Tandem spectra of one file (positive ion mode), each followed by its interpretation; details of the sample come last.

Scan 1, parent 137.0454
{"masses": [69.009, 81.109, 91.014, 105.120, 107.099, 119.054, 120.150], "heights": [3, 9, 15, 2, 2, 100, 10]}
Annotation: Best ion formula, uncertain: C5H5N4O+. A better scan would help confirm this. Some main peaks are unassigned, so the spectrum may be mixed. RT 3.8 min.

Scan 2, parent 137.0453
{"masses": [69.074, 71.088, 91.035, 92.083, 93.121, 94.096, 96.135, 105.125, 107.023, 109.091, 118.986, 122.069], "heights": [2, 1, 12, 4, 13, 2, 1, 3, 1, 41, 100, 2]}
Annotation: Best ion formula, uncertain: C5H5N4O+. A better scan would help confirm this. Some main peaks are unassigned, so the spectrum may be mixed. RT 3.8 min.

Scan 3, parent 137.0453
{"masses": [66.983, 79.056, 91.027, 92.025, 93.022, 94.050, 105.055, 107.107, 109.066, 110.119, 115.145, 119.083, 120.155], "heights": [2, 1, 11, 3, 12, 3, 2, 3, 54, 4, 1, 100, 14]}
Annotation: Best ion formula, uncertain: C4H9O5+. A better scan would help confirm this. Some main peaks are unassigned, so the spectrum may be mixed. RT 3.9 min.

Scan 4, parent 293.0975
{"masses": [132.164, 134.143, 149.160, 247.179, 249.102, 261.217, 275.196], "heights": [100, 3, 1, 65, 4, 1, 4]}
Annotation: Best ion formula, uncertain: C10H17N2O8+. Another ion of the same compound would help confirm this. Some main peaks are unassigned, so the spectrum may be mixed. RT 4.1 min.

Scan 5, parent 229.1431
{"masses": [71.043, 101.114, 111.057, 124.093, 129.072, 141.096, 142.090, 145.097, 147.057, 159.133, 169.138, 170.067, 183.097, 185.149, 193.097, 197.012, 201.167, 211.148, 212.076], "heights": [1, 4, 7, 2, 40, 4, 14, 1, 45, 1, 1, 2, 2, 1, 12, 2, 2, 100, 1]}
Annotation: Composition C12H21O4+; not identified further. A better scan would help confirm this. Some main peaks are unassigned, so the spectrum may be mixed. RT 4.1 min.

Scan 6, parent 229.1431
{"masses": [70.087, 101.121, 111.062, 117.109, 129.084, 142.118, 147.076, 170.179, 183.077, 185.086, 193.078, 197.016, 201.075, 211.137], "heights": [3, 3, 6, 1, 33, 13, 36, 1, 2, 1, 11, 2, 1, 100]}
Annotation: Best ion formula, uncertain: C12H21O4+. A better scan would help confirm this. Some main peaks are unassigned, so the spectrum may be mixed. RT 4.2 min.

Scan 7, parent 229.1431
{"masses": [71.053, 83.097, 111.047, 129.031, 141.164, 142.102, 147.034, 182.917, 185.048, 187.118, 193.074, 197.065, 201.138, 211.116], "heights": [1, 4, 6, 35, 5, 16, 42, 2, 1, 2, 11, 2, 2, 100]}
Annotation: Best ion formula, uncertain: C12H21O4+. A better scan would help confirm this. Some main peaks are unassigned, so the spectrum may be mixed. RT 4.2 min.

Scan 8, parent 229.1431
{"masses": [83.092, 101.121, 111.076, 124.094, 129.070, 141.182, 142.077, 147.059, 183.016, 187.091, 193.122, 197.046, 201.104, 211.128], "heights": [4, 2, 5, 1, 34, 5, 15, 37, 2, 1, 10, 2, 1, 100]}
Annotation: Best ion formula, uncertain: C12H21O4+. A better scan would help confirm this. Some main peaks are unassigned, so the spectrum may be mixed. RT 4.2 min.

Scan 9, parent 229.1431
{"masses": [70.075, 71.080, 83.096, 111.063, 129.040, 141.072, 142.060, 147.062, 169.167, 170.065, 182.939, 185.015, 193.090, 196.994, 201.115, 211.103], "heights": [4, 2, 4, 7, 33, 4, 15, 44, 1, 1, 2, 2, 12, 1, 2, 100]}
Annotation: Composition C12H21O4+; not identified further. A better scan would help confirm this. Some main peaks are unassigned, so the spectrum may be mixed. RT 4.2 min.

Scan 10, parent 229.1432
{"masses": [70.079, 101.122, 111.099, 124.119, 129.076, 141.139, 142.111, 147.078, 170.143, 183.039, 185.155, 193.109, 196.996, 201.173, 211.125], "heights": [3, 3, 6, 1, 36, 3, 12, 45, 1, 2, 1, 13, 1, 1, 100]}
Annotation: Best ion formula, uncertain: C12H21O4+. A better scan would help confirm this. Some main peaks are unassigned, so the spectrum may be mixed. RT 4.2 min.

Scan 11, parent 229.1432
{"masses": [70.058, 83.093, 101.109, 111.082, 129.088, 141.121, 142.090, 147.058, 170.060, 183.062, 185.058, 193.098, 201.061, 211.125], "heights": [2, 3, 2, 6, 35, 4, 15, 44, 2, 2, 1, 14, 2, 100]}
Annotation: Best ion formula, uncertain: C12H21O4+. A better scan would help confirm this. Some main peaks are unassigned, so the spectrum may be mixed. RT 4.2 min.

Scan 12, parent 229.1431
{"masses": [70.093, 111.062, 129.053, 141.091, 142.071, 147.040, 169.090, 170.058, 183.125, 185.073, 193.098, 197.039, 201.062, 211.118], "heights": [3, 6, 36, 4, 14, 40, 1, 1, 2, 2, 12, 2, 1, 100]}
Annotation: Best ion formula, uncertain: C12H21O4+. A better scan would help confirm this. Some main peaks are unassigned, so the spectrum may be mixed. RT 4.3 min.

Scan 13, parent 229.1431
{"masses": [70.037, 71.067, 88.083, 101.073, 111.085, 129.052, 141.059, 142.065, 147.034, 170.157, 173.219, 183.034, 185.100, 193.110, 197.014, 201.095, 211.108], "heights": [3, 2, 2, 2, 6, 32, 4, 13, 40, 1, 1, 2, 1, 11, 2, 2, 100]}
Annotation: Best ion formula, uncertain: C12H21O4+. A better scan would help confirm this. Some main peaks are unassigned, so the spectrum may be mixed. RT 4.3 min.

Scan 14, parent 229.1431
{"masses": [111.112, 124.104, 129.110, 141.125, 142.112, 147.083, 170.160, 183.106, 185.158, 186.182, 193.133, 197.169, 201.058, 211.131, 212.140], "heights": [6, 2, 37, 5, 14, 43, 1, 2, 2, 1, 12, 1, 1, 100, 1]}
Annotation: Ion C12H21O4+, likely [M+H]+ of C12H20O4; structure open. Some main peaks are unassigned, so the spectrum may be mixed. RT 4.3 min.

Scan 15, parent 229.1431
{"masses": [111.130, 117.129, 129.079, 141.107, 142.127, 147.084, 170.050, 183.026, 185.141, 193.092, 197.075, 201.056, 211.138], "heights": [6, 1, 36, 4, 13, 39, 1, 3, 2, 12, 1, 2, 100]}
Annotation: Best ion formula, uncertain: C12H21O4+. A better scan would help confirm this. Some main peaks are unassigned, so the spectrum may be mixed. RT 4.3 min.

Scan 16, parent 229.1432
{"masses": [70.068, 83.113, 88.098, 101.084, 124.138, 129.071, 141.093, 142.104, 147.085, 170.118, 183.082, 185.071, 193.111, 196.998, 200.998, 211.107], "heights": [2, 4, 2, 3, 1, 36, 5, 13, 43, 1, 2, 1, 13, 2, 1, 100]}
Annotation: Best ion formula, uncertain: C12H21O4+. A better scan would help confirm this. Some main peaks are unassigned, so the spectrum may be mixed. RT 4.3 min.

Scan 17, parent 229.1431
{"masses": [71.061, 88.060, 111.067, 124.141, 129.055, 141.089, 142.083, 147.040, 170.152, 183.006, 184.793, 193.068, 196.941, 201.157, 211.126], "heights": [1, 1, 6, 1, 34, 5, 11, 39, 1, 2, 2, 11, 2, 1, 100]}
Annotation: Best ion formula, uncertain: C12H21O4+. A better scan would help confirm this. Some main peaks are unassigned, so the spectrum may be mixed. RT 4.3 min.

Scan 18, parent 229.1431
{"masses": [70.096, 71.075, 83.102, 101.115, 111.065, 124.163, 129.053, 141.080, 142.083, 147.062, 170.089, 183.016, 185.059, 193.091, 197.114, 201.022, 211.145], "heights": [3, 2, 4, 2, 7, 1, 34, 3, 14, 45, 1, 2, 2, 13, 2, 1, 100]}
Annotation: Composition C12H21O4+; not identified further. A better scan would help confirm this. Some main peaks are unassigned, so the spectrum may be mixed. RT 4.4 min.

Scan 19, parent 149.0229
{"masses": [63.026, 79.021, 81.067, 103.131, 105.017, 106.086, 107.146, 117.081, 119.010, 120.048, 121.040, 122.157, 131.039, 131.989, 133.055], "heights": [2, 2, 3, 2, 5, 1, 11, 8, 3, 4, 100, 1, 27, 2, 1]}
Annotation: Best ion formula, uncertain: C8H5O3+. A better scan would help confirm this. Some main peaks are unassigned, so the spectrum may be mixed. RT 4.4 min.

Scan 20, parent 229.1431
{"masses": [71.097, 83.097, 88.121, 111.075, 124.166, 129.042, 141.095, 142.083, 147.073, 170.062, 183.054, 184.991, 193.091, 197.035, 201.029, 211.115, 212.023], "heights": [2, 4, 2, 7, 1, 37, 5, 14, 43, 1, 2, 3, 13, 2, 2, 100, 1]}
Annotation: Best ion formula, uncertain: C12H21O4+. A better scan would help confirm this. Some main peaks are unassigned, so the spectrum may be mixed. RT 4.4 min.

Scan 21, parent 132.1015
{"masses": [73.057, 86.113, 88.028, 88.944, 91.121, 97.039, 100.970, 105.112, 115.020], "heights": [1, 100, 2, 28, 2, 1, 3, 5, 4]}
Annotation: Best ion formula, uncertain: C6H14NO2+. Some main peaks are unassigned, so the spectrum may be mixed. RT 4.4 min.

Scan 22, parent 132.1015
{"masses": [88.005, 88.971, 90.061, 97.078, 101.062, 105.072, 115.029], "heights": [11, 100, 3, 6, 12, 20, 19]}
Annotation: Best ion formula, uncertain: C6H14NO2+. A better scan would help confirm this. Some main peaks are unassigned, so the spectrum may be mixed. RT 4.4 min.

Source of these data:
Mass spectrometer: LTQ Orbitrap Velos (Thermo Scientific)
Run type: pooled QC
Title: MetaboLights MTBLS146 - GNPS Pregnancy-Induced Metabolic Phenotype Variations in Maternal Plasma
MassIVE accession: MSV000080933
